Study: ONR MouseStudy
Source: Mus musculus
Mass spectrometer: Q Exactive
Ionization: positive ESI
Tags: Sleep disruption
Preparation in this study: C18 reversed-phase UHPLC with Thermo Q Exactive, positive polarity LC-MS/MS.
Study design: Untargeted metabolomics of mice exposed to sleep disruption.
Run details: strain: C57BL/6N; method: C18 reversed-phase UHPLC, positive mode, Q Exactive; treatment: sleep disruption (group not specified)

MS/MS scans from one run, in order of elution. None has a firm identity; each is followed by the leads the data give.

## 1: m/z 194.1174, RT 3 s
58.0656	14 <C3H8N+ (loss of C8H8O2)>
135.0439	51 <C8H7O2+ (loss of C3H9N)>
136.0475	4
141.9700	3
153.0269	3
170.9733	6
171.0373	4
177.0548	4
188.9243	6
194.1174	100 <precursor>
Assignment: The ion is C11H16NO2+. A better scan would help confirm this.
Ranked candidates for C11H16NO2 [M]+: (4-carboxyphenyl)methyl-trimethylazanium, C[N+](C)(C)Cc1ccc(C(=O)O)cc1 0.30 | (3-carboxyphenyl)methyl-trimethylazanium, C[N+](C)(C)Cc1cccc(C(=O)O)c1 0.03 | none of these 0.67

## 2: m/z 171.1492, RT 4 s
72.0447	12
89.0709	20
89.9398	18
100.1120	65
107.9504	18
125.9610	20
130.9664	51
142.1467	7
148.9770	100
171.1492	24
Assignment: C9H19N2O+; most likely C9H18N2O as [M+H]+. No structure assigned. Some main peaks are unassigned, so the spectrum may be mixed.

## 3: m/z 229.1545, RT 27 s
58.0656	2 <C3H8N+ (loss of C8H13NO3)>
60.0812	3 <C3H10N+ (loss of C8H11NO3)>
70.0654	7 <C4H8N+ (loss of C7H13NO3)>
98.0600	1 <C5H8NO+ (loss of C6H13NO2)>
114.0548	1 <C5H8NO2+ (loss of C6H13NO)>
124.0756	2 <C7H10NO+ (loss of C4H11NO2)>
142.0862	15 <C7H12NO2+ (loss of C4H9NO)>
143.0899	1
170.0810	1 <C8H12NO3+ (loss of C3H9N)>
229.1546	100 <precursor>
Assignment: [M]+ of C11H21N2O3; best candidate, uncertain: Tmap, CC(C(=O)N1CCCC1C(=O)[O-])[N+](C)(C)C. Likely class: Carboxylic acids and derivatives.
Ranked candidates for C11H20N2O3 [M]+: Tmap, CC(C(=O)N1CCCC1C(=O)[O-])[N+](C)(C)C 0.70 | none of these 0.30

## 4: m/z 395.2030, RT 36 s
74.0603	17 <C3H8NO+>
86.0965	27 <C5H12N+>
120.0807	42 <C8H10N+>
132.1019	20 <C6H14NO2+>
166.0862	14 <C9H12NO2+>
233.1494	22 <C10H21N2O4+ (loss of C6H10O5)>
311.1592	100 <C15H23N2O5+ (loss of CH8O4)>
312.1625	20
341.1709	21 <C16H25N2O6+ (loss of 3 H2O)>
359.1815	15 <C16H27N2O7+ (loss of 2 H2O)>
Assignment: C16H31N2O9+; most likely C16H30N2O9 as [M+H]+. No structure assigned.

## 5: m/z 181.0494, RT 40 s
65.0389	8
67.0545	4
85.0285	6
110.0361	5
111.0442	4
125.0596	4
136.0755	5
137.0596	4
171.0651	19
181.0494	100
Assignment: Precursor loses CO2 to 137.0596. Low-mass fragments fit 125.0596 C7H9O2+, 111.0442 C6H7O2+, 85.0285 C4H5O2+, 67.0545 C5H7+, 65.0389 C5H5+. No confident formula. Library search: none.

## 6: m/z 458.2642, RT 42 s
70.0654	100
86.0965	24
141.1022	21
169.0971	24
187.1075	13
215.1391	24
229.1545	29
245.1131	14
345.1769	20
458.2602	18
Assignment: Low-mass fragments fit 169.0971 C8H13N2O2+, 141.1022 C7H13N2O+, 86.0965 C5H12N+, 70.0654 C4H8N+. Formula candidates: C25H36N3O5+ (score 0.34, explains 94%). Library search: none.

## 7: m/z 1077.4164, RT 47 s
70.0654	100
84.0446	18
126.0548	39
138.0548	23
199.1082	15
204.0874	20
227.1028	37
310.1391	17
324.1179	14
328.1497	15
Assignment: Low-mass fragments fit 84.0446 C4H6NO+, 70.0654 C4H8N+. No confident formula. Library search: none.

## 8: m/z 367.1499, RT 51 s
120.0807	35 <C8H10N+>
144.0807	34 <C10H10N+>
146.0599	38 <C9H8NO+>
156.0807	32 <C11H10N+>
188.0704	89 <C11H10NO2+ (loss of C6H13NO5)>
229.0971	100 <C13H13N2O2+ (loss of C4H10O5)>
235.1076	38 <C12H15N2O3+ (loss of C5H8O4)>
276.1224	26 <C15H18NO4+ (loss of C2H5NO3)>
332.1114	42 <C17H18NO6+ (loss of H2O + NH3)>
349.1394	50 <C17H21N2O6+ (loss of H2O)>
Assignment: Likely 1-beta-D-Glucopyranosyl-L-tryptophan, NC(Cc1cn(C2OC(CO)C(O)C(O)C2O)c2ccccc12)C(=O)O or a close isomer (C17H22N2O7, [M+H]+).
Ranked candidates for C17H22N2O7 [M+H]+: Tryptophan 2-C-mannoside, NC(Cc1c(C2OC(CO)C(O)C(O)C2O)[nH]c2ccccc12)C(=O)O 0.30 | 1-beta-D-Glucopyranosyl-L-tryptophan, NC(Cc1cn(C2OC(CO)C(O)C(O)C2O)c2ccccc12)C(=O)O 0.22 | O=C(O)C1Cc2c([nH]c3ccccc23)C(C(O)C(O)C(O)C(O)CO)N1 0.03 | none of these 0.45

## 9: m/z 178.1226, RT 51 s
56.0500	5 <C3H6N+ (loss of C8H10O)>
58.0656	21 <C3H8N+ (loss of C8H8O)>
84.0445	6 <C4H6NO+ (loss of C7H10)>
91.0542	13 <C7H7+ (loss of C4H9NO)>
104.0528	10
119.0491	51 <C8H7O+ (loss of C3H9N)>
120.0526	4
130.0499	9
133.0318	5
178.1226	100 <precursor>
Assignment: C11H16NO+; most likely C11H15NO as [M+H]+. No structure assigned. A better scan would help confirm this.

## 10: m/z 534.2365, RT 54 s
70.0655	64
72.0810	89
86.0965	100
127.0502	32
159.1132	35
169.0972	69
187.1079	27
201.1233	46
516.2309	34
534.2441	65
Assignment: Low-mass fragments fit 169.0972 C8H13N2O2+, 127.0502 C5H7N2O2+, 86.0965 C5H12N+, 72.0810 C4H10N+, 70.0655 C4H8N+. No confident formula. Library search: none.

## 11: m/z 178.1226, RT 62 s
58.0656	21 <C3H8N+ (loss of C8H8O)>
59.0735	2
91.0542	12 <C7H7+ (loss of C4H9NO)>
119.0491	46 <C8H7O+ (loss of C3H9N)>
120.0523	4
128.9505	4
146.9611	2
178.1225	100 <precursor>
Assignment: The ion is C11H16NO+. A better scan would help confirm this.
Ranked candidates for C11H16NO [M]+: (2-formylphenyl)methyl-trimethylazanium, C[N+](C)(C)Cc1ccccc1C=O 0.34 | (3-formylphenyl)methyl-trimethylazanium, C[N+](C)(C)Cc1cccc(C=O)c1 0.17 | trimethyl(phenacyl)azanium, C[N+](C)(C)CC(=O)c1ccccc1 0.07 | (4-formylphenyl)methyl-trimethylazanium, C[N+](C)(C)Cc1ccc(C=O)cc1 0.05 | none of these 0.37

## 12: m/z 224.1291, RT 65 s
58.0656	15 <C3H8N+ (loss of C9H10O3)>
84.0809	13 <C5H10N+ (loss of C7H8O3)>
86.0964	12 <C5H12N+ (loss of C7H6O3)>
93.0698	29 <C7H9+ (loss of C5H9NO3)>
120.0807	26 <C8H10N+ (loss of C4H8O3)>
121.0646	23 <C8H9O+ (loss of C4H9NO2)>
155.9743	12
165.0546	52 <C9H9O3+ (loss of C3H9N)>
207.1131	30
224.1280	100 <precursor>
Assignment: Tentative composition C12H18NO3+. A better scan would help confirm this.

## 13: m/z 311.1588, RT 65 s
70.0654	9 <C4H8N+>
72.0810	10 <C4H10N+>
84.0808	25 <C5H10N+>
86.0965	8 <C5H12N+>
120.0808	6 <C8H10N+ (loss of C7H13NO5)>
130.0862	12 <C6H12NO2+ (loss of C9H11NO3)>
136.0756	9 <C8H10NO+ (loss of C7H13NO4)>
140.0705	21 <C7H10NO2+ (loss of C8H13NO3)>
269.1493	5 <C13H21N2O4+ (loss of C2H2O)>
311.1591	100 <precursor>
Assignment: Tentative composition C15H23N2O5+.

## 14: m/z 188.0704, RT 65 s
55.9349	7
86.0965	14
91.0211	8
118.0650	17 <C8H8N+ (loss of C3H2O2)>
125.0596	100
129.0545	11
144.0807	16 <C10H10N+ (loss of CO2)>
146.0600	93 <C9H8NO+ (loss of C2H2O)>
147.0637	9
188.0705	30 <precursor>
Assignment: The ion is C11H10NO2+. A better scan would help confirm this.

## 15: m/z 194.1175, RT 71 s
58.0656	16 <C3H8N+ (loss of C8H8O2)>
84.0445	6 <C4H6NO+ (loss of C7H10O)>
105.0699	6 <C8H9+ (loss of C3H7NO2)>
107.0491	6 <C7H7O+ (loss of C4H9NO)>
135.0439	48 <C8H7O2+ (loss of C3H9N)>
136.0475	4
145.0284	7
170.9727	5
177.0546	9
194.1174	100 <precursor>
Assignment: C11H16NO2+; most likely C11H15NO2 as [M+H]+. No structure assigned.

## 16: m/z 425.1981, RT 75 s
70.0655	100 <C4H8N+>
72.0811	52 <C4H10N+>
84.0809	34 <C5H10N+>
86.0965	81 <C5H12N+>
110.0711	49 <C5H8N3+>
116.0705	66 <C5H10NO2+>
120.0808	78 <C8H10N+>
136.0755	45 <C8H10NO+>
173.0920	59 <C7H13N2O3+>
389.1711	81
Assignment: Tentative composition C17H30N4NaO7+. This ion alone may not settle the call.

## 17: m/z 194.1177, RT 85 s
58.0656	17 <C3H8N+ (loss of C8H8O2)>
86.0965	4 <C5H12N+ (loss of C6H4O2)>
89.0598	3
107.0490	3 <C7H7O+ (loss of C4H9NO)>
135.0439	51 <C8H7O2+ (loss of C3H9N)>
136.0475	3
139.1229	4
145.0284	7
177.0544	18
194.1174	100 <precursor>
Assignment: Tentative composition C11H16NO2+.
Ranked candidates for C11H16NO2 [M]+: (4-carboxyphenyl)methyl-trimethylazanium, C[N+](C)(C)Cc1ccc(C(=O)O)cc1 0.16 | none of these 0.84

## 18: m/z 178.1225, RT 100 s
58.0656	22 <C3H8N+ (loss of C8H8O)>
59.0734	2
91.0542	12 <C7H7+ (loss of C4H9NO)>
119.0491	47 <C8H7O+ (loss of C3H9N)>
120.0523	5
128.9506	3
145.0284	3
178.1225	100 <precursor>
Assignment: The ion is C11H16NO+. A better scan would help confirm this.
Ranked candidates for C11H16NO [M]+: (2-formylphenyl)methyl-trimethylazanium, C[N+](C)(C)Cc1ccccc1C=O 0.34 | (3-formylphenyl)methyl-trimethylazanium, C[N+](C)(C)Cc1cccc(C=O)c1 0.17 | trimethyl(phenacyl)azanium, C[N+](C)(C)CC(=O)c1ccccc1 0.07 | (4-formylphenyl)methyl-trimethylazanium, C[N+](C)(C)Cc1ccc(C=O)cc1 0.05 | none of these 0.37

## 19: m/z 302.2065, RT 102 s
72.0810	6 <C4H10N+>
86.0965	80 <C5H12N+>
87.0997	4
118.0862	4 <C5H12NO2+ (loss of C9H16N2O2)>
157.1335	100 <C8H17N2O+ (loss of C6H11NO3)>
158.1372	9
185.1283	26 <C9H17N2O2+ (loss of C5H11NO2)>
285.1226	4
Assignment: [M+H]+ of C14H27N3O4; a weak lead is Ala-Ile-Val, CCC(C)C(NC(=O)C(C)N)C(=O)NC(C(=O)O)C(C)C or something close to it.
Ranked candidates for C14H27N3O4 [M+H]+: Ala-Ile-Val, CCC(C)C(NC(=O)C(C)N)C(=O)NC(C(=O)O)C(C)C 0.58 | Ala-Leu-Val, CC(C)CC(NC(=O)C(C)N)C(=O)NC(C(=O)O)C(C)C 0.06 | none of these 0.36

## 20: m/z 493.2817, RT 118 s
70.0654	51 <C4H8N+>
72.0810	23 <C4H10N+>
84.0809	33 <C5H10N+>
86.0965	62 <C5H12N+>
98.0964	34 <C6H12N+>
100.0758	25 <C5H10NO+>
155.1177	27 <C8H15N2O+>
251.0701	36 <C16H11O3+>
265.0854	25 <C17H13O3+>
493.2808	100 <precursor>
Assignment: Tentative composition C28H37N4O4+.
Ranked candidates for C28H36N4O4 [M+H]+: O=C1C2c3cc(ccc3OC2c2ccc(O)cc2)C2CC(O)=NCCCN1CCCCNCCCN2 0.21 | none of these 0.79

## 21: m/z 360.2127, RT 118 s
70.0654	44 <C4H8N+>
72.0810	100 <C4H10N+>
86.0965	100 <C5H12N+>
102.0549	18 <C4H8NO2+>
120.0807	23 <C8H10N+>
157.1336	21 <C8H17N2O+>
201.1232	59 <C9H17N2O3+ (loss of C7H13NO3)>
229.1181	44 <C10H17N2O4+ (loss of C6H13NO2)>
243.1338	22 <C11H19N2O4+ (loss of C5H11NO2)>
256.0965	36
Assignment: C16H30N3O6+; most likely C16H29N3O6 as [M+H]+. No structure assigned.
Ranked candidates for C16H29N3O6 [M+H]+: Val-Glu-Ile, CCC(C)C(NC(=O)C(CCC(=O)O)NC(=O)C(N)C(C)C)C(=O)O 0.07 | Glu-Val-Ile, CCC(C)C(NC(=O)C(NC(=O)C(N)CCC(=O)O)C(C)C)C(=O)O 0.03 | none of these 0.90

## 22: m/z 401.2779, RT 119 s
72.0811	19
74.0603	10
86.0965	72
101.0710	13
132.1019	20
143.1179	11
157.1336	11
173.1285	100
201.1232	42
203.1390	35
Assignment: Low-mass fragments fit 173.1285 C8H17N2O2+, 157.1336 C8H17N2O+, 143.1179 C7H15N2O+, 132.1019 C6H14NO2+, 101.0710 C4H9N2O+, 86.0965 C5H12N+, 74.0603 C3H8NO+, 72.0811 C4H10N+. Formula candidates: C24H37N2O3+ (score 0.23, explains 93%). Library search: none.

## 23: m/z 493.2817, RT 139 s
70.0654	35 <C4H8N+>
72.0811	25 <C4H10N+>
86.0965	74 <C5H12N+>
120.0807	37 <C8H10N+>
136.0755	22 <C8H10NO+>
155.1179	39 <C8H15N2O+>
181.0493	41 <C9H9O4+>
251.0702	24 <C16H11O3+>
265.0855	57 <C17H13O3+>
493.2809	100 <precursor>
Assignment: Tentative composition C28H37N4O4+.
Ranked candidates for C28H36N4O4 [M+H]+: O=C1C2c3cc(ccc3OC2c2ccc(O)cc2)C2CC(O)=NCCCN1CCCCNCCCN2 0.21 | none of these 0.79

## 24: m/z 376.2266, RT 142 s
86.0965	100 <C5H12N+>
87.0997	5
150.0583	9 <C5H12NO2S+>
159.0915	4 <C10H11N2+>
199.1803	44 <C11H23N2O+ (loss of C6H11NO3S)>
200.1838	6
227.1754	16 <C12H23N2O2+ (loss of C5H11NO2S)>
263.1418	5 <C11H23N2O3S+ (loss of C6H11NO)>
Assignment: [M+H]+ of C17H33N3O4S; a weak lead is Leu-Ile-Met, CCC(C)C(NC(=O)C(N)CC(C)C)C(=O)NC(CCSC)C(=O)O or something close to it.

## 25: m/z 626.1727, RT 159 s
70.0654	7
86.0965	8
145.0283	31 <C9H5O2+>
175.0390	5 <C10H7O3+>
177.0545	100 <C10H9O3+>
178.0578	9
181.0494	19 <C9H9O4+>
207.0652	10 <C11H11O4+>
317.0651	28 <C16H13O7+>
318.0684	6
Assignment: C27H32NO16+; most likely C27H28O16 as [M+NH4]+. No structure assigned.

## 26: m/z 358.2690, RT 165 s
70.0654	19 <C4H8N+>
72.0811	10 <C4H10N+>
86.0965	100 <C5H12N+>
116.0706	19 <C5H10NO2+>
175.0389	12 <C10H7O3+ (loss of C8H29N3O)>
199.1804	31 <C11H23N2O+ (loss of C7H13NO3)>
207.0650	16
227.1756	11 <C12H23N2O2+ (loss of C6H13NO2)>
273.0279	9
291.0382	8
Assignment: C18H36N3O4+; most likely C18H35N3O4 as [M+H]+. No structure assigned. A better scan would help confirm this.
Ranked candidates for C18H35N3O4 [M+H]+: Leu-leu-leu, CC(C)CC(N)C(=O)NC(CC(C)C)C(=O)NC(CC(C)C)C(=O)O 0.13 | Ile-Ile-Ile, CCC(C)C(N)C(=O)NC(C(=O)NC(C(=O)O)C(C)CC)C(C)CC 0.03 | none of these 0.84

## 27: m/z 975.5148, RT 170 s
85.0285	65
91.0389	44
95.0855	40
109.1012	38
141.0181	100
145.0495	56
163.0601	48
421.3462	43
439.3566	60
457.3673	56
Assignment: Low-mass fragments fit 109.1012 C8H13+, 95.0855 C7H11+, 91.0389 C3H7O3+, 85.0285 C4H5O2+. No confident formula. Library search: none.

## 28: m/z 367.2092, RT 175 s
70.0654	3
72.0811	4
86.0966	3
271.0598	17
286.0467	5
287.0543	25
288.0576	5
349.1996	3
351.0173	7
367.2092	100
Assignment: Precursor loses H2O to 349.1996. Low-mass fragments fit 86.0966 C5H12N+, 72.0811 C4H10N+, 70.0654 C4H8N+. No confident formula. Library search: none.

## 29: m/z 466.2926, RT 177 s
70.0654	12 <C4H8N+>
72.0810	13 <C4H10N+>
84.0808	8 <C5H10N+>
86.0965	29 <C5H12N+>
110.0713	57 <C5H8N3+>
120.0808	16 <C8H10N+>
151.0389	8 <C8H7O3+>
156.0769	47 <C6H10N3O2+>
420.2853	14 <C23H38N3O4+ (loss of CH2O2)>
466.2914	100 <precursor>
Assignment: Tentative composition C24H40N3O6+.

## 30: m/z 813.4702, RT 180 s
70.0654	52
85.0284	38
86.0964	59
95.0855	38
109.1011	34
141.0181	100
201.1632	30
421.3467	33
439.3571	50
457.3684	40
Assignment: Low-mass fragments fit 109.1011 C8H13+, 95.0855 C7H11+, 86.0964 C5H12N+, 85.0284 C4H5O2+, 70.0654 C4H8N+. No confident formula. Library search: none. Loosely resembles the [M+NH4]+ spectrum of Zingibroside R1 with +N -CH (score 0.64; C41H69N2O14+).

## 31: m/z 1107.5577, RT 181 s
85.0284	76 <C4H5O2+>
91.0389	37 <C3H7O3+>
95.0854	39 <C7H11+>
97.0283	51 <C5H5O2+>
127.0389	38 <C6H7O3+>
141.0180	100 <C6H5O4+>
145.0494	51 <C6H9O4+>
163.0600	41 <C6H11O5+>
421.3461	65 <C30H45O+>
439.3566	54 <C30H47O2+>
Assignment: [M+H]+ of C53H86O24; a weak lead is CC1(C)CC2C3=CCC4C5(C)CCC(OC6OC(C(=O)O)C(O)C(O)C6OC6OC(CO)C(O)C(O)C6OC6OC(CO)C(O)C(O)C6O)C(C)(CO)C5CCC4(C)C3(C)CCC2(C)C(OC2OCC(O)C(O)C2O)C1O or something close to it. Likely class: Prenol lipids.
Ranked candidates for C53H86O24 [M+H]+: Soyasaponin A2, CC1(C)CC2C3=CCC4C5(C)CCC(OC6OC(C(=O)O)C(O)C(O)C6OC6OC(CO)C(O)C(O)C6O)C(C)(CO)C5CCC4(C)C3(C)CCC2(C)C(OC2OCC(O)C(OC3OC(CO)C(O)C(O)C3O)C2O)C1O 0.30 | CC1(C)CC2C3=CCC4C5(C)CCC(OC6OC(C(=O)O)C(O)C(O)C6OC6OC(CO)C(O)C(O)C6O)C(C)(CO)C5CCC4(C)C3(C)CCC2(C)C(OC2OCC(O)C(O)C2OC2OC(CO)C(O)C(O)C2O)C1O 0.12 | CC1(C)CC2C3=CCC4C5(C)CCC(OC6OC(C(=O)O)C(O)C(O)C6OC6OC(CO)C(O)C(O)C6OC6OC(CO)C(O)C(O)C6O)C(C)(CO)C5CCC4(C)C3(C)CCC2(C)C(OC2OCC(O)C(O)C2O)C1O 0.06 | CC1(C)CC(O)C2(CO)C(O)CC3(C)C(=CCC4C5(C)CCC(OC6OC(C(=O)O)C(O)C(OC7OCC(O)C(O)C7OC7OC(CO)C(O)C(O)C7O)C6OC6OC(CO)C(O)C(O)C6O)C(C)(C)C5CCC43C)C2C1 0.06 | none of these 0.46

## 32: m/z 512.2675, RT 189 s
126.0219	25 <C2H8NO3S+>
209.1325	100 <C16H17+>
210.1359	17
227.1429	8 <C16H19O+>
315.2107	8 <C24H27+ (loss of C2H15NO7S)>
333.2209	26 <C24H29O+ (loss of C2H13NO6S)>
334.2235	8
351.2321	22 <C24H31O2+ (loss of C2H11NO5S)>
373.1623	7
476.2466	16 <C26H38NO5S+ (loss of 2 H2O)>
Assignment: C26H42NO7S+; most likely C26H41NO7S as [M+H]+. No structure assigned. Likely class: Steroids and steroid derivatives.
Ranked candidates for C26H41NO7S [M+H]+: CC(CCC(=O)NCCS(=O)(=O)O)C1CCC2C3C(O)CC4=CC(=O)CCC4(C)C3CC(O)C12C (in silico) 0.11 | none of these 0.89

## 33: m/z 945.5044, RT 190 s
85.0285	36 <C4H5O2+>
91.0389	25 <C3H7O3+>
95.0855	32 <C7H11+>
97.0284	35 <C5H5O2+>
109.1011	28 <C8H13+>
141.0181	100 <C6H5O4+>
149.1324	27 <C11H17+>
163.0600	30 <C6H11O5+>
421.3462	61 <C30H45O+>
439.3569	51 <C30H47O2+>
Assignment: C47H77O19+; most likely C47H76O19 as [M+H]+. No structure assigned.
Ranked candidates for C47H76O19 [M+H]+: Kudzusaponin SA2, CC1(C)CC2C3=CCC4C5(C)CCC(OC6OC(C(=O)O)C(O)C(O)C6OC6OC(CO)C(O)C(O)C6O)C(C)(CO)C5CCC4(C)C3(C)CCC2(C)C(OC2OCC(O)C(O)C2O)C1O 0.15 | none of these 0.85

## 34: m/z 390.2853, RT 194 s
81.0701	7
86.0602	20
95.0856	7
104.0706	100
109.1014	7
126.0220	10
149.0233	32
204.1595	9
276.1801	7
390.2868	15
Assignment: Low-mass fragments fit 109.1014 C8H13+, 104.0706 C4H10NO2+, 95.0856 C7H11+, 86.0602 C4H8NO+, 81.0701 C6H9+. No confident formula. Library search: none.
